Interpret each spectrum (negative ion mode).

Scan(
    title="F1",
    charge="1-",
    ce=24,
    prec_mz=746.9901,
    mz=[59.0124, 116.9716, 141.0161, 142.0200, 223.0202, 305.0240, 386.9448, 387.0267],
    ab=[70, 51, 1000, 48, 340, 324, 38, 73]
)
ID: Likely salt cluster ion: C16H27O20PNa6K-. Retention time: 1.2 min.

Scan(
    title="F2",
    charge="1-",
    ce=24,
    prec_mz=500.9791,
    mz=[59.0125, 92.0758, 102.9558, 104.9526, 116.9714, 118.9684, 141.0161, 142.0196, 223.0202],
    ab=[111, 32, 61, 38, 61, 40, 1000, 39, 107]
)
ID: Likely salt cluster ion: C12H18O12Na3K2-. Retention time: 1.2 min.

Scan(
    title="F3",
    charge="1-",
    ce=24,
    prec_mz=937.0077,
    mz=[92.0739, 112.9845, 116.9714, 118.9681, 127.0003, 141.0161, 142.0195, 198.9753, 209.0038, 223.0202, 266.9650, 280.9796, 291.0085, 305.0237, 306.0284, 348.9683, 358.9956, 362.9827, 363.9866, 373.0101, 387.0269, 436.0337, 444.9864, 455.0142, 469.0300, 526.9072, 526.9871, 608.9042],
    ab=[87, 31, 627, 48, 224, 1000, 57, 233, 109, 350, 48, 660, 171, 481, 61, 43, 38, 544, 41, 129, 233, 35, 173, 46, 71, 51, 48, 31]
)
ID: Likely salt cluster ion: C22H33O22ClNa11-. Retention time: 1.2 min.

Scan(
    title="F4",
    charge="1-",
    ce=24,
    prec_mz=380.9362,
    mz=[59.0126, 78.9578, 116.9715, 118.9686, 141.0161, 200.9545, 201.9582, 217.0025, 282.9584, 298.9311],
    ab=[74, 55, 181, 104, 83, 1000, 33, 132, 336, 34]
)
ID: Reads as inorganic or metal-containing ion. Retention time: 1.2 min.

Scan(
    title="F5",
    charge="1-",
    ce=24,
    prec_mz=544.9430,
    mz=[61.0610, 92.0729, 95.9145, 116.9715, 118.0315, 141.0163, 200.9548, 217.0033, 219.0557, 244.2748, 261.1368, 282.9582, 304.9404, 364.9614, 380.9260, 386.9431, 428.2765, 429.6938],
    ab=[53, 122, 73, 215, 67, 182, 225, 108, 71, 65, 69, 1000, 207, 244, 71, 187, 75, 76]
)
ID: Reads as inorganic or metal-containing ion. Retention time: 1.2 min.

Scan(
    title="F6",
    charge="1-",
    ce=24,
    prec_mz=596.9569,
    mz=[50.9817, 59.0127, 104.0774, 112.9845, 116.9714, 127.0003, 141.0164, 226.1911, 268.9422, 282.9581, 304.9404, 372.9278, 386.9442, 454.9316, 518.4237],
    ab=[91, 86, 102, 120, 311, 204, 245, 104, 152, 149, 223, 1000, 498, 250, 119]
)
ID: Reads as inorganic or metal-containing ion. Retention time: 1.2 min.

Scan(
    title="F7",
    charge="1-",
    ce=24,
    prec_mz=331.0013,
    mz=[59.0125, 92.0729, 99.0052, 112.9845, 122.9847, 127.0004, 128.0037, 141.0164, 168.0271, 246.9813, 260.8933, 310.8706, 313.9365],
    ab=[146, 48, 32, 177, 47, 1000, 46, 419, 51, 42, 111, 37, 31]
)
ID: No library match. Formula candidates: C14H7ClF3O4-, score 0.17. Retention time: 1.2 min.

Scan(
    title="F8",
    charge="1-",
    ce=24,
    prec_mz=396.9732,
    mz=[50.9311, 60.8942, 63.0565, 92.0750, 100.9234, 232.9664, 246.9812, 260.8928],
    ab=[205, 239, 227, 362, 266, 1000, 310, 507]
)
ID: Reads as inorganic or metal-containing ion. Retention time: 1.3 min.

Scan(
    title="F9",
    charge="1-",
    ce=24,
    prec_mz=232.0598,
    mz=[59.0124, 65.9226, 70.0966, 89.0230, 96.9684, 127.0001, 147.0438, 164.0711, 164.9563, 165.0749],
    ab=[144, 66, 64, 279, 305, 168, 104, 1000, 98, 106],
    annotation=["", "", "", "", "", "", "C7H8NaO2-", "C9H10NO2-", "", ""]
)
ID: Tentatively Phenylalanine, NC(Cc1ccccc1)C(=O)O (C9H11NO2, [M-H+HCOONa]-). Another ion of the same compound would help confirm this. Retention time: 1.4 min.

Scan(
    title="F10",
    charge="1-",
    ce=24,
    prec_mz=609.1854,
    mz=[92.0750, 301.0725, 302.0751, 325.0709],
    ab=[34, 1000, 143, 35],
    annotation=["", "C16H13O6-", "", ""]
)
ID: [M-H]- of C28H34O15; probably Hesperidin, COc1ccc(C2CC(=O)c3c(O)cc(OC4OC(COC5OC(C)C(O)C(O)C5O)C(O)C(O)C4O)cc3O2)cc1O or a near isomer. Class: Flavonoids. Retention time: 1.4 min.
Chance of each structure for C28H34O15 [M-H]-: Hesperidin, COc1ccc(C2CC(=O)c3c(O)cc(OC4OC(COC5OC(C)C(O)C(O)C5O)C(O)C(O)C4O)cc3O2)cc1O (21%); Neohesperidin, COc1ccc(C2CC(=O)c3c(O)cc(OC4OC(CO)C(O)C(O)C4OC4OC(C)C(O)C(O)C4O)cc3O2)cc1O (4%); none of these (75%)

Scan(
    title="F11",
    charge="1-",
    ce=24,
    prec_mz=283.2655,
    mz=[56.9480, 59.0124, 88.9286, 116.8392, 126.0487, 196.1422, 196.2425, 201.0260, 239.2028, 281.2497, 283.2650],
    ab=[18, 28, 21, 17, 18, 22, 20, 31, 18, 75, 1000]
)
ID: Best ion formula, uncertain: C18H35O2-. Retention time: 3.0 min.

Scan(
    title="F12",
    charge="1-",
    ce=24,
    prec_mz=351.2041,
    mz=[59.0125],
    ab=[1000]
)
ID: Best ion formula, uncertain: C16H31O8-. A better scan would help confirm this. Retention time: 3.4 min.

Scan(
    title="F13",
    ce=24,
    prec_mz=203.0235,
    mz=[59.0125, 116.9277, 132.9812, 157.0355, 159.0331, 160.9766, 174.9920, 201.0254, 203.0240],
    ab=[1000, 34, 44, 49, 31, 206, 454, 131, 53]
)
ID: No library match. No confident formula. Neutral losses: C2H4 to 174.9920. The spectrum may be mixed. Retention time: 3.5 min.

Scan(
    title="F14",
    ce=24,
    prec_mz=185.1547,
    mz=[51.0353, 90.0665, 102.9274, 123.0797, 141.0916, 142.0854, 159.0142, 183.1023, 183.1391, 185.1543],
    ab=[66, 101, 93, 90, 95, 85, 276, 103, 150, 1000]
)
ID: The ion is C11H21O2-. A better scan would help confirm this. The spectrum may be mixed. Retention time: 3.5 min.

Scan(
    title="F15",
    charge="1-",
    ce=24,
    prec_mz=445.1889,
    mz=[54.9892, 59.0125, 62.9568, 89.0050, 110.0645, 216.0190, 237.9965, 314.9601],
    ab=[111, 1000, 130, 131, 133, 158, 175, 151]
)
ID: Ion C24H29O8-, likely [M-H]- of C24H30O8; structure open. Retention time: 4.1 min.

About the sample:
Source: Homo sapiens
Instrument: Thermo Q Exactive Orbitrap
Study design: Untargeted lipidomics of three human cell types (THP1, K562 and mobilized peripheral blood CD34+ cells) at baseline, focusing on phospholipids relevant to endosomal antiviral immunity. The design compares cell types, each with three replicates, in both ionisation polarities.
Genotype: IFITM3 overexpression
Strain: THP1
Material: cultured cells
Sample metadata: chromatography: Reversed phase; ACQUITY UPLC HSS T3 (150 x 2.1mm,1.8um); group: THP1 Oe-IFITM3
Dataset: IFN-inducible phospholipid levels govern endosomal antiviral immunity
